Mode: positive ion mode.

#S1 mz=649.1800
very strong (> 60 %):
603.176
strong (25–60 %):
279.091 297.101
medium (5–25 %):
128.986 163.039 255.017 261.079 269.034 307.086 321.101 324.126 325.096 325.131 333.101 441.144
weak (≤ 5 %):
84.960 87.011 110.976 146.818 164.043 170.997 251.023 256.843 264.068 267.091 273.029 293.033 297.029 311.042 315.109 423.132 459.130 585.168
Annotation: Mass differences fit CH2O2 to 603.176. Ranked ion formulas (unconfirmed): C34H30N2NaO10+ (97% of fragment height). tR 2.7 min.

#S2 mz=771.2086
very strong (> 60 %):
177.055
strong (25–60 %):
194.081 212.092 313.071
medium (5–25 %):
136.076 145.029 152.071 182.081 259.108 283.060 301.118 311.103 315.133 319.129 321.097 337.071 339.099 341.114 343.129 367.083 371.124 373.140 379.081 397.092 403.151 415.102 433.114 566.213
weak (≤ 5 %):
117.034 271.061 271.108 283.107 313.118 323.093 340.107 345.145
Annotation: By mass alone: 152.071 C8H10NO2+, 136.076 C8H10NO+. tR 2.7 min.

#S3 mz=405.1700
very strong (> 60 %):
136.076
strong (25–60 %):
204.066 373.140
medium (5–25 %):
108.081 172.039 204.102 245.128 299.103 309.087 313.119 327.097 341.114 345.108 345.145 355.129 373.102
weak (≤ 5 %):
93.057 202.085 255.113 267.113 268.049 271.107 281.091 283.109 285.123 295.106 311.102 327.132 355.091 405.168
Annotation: By mass alone: 136.076 C8H10NO+, 108.081 C7H10N+. Often a marker: 136.076 (tyrosine immonium); isomers are possible. tR 2.7 min.

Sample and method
Species: Cucumis melo (melon)
MS platform: Q Exactive
Study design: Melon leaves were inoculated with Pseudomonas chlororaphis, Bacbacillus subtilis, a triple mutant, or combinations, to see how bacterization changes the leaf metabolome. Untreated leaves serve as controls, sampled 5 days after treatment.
Sample metadata: treatment: Bacillus subtilis 3610 alone; material: leaves; time: 5 days
Data set: bacterized leaves
Keywords: Leaves changes after bacterization
